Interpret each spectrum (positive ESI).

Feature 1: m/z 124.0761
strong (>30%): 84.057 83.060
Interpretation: Ion formula probably C7H10NO+. A better scan would help confirm this. It comes off at 599 s.

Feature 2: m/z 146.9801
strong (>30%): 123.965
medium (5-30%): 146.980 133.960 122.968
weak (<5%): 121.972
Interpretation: Likely inorganic or metal-containing ion. It comes off at 597 s.

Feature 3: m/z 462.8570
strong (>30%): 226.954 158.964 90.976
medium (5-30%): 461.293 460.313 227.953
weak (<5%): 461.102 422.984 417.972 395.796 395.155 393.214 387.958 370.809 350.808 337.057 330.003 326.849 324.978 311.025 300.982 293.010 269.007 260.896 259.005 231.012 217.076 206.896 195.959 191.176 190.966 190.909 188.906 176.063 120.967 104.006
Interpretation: Likely inorganic or metal-containing ion. It comes off at 599 s.

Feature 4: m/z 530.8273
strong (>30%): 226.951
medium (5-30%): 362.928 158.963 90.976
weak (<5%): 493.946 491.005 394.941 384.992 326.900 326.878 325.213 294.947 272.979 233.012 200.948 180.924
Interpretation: Likely inorganic or metal-containing ion. It comes off at 596 s.

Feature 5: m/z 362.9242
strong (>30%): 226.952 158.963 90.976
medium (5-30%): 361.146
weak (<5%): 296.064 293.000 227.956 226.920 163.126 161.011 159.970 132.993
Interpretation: Likely inorganic or metal-containing ion. It comes off at 598 s.

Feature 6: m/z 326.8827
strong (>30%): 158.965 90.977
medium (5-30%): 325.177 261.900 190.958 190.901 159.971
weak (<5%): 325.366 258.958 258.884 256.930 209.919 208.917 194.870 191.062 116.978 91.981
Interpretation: Likely inorganic or metal-containing ion. It comes off at 609 s.

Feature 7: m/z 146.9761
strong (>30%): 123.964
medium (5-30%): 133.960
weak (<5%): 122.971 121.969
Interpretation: Likely inorganic or metal-containing ion. It comes off at 604 s.

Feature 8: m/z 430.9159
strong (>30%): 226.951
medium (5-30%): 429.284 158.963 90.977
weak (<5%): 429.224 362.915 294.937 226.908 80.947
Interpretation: Likely inorganic or metal-containing ion. It comes off at 595 s.

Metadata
Mass spectrometer: impact
Run type: standard
Method: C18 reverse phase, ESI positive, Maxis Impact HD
Study: Malawi Legume Study
MassIVE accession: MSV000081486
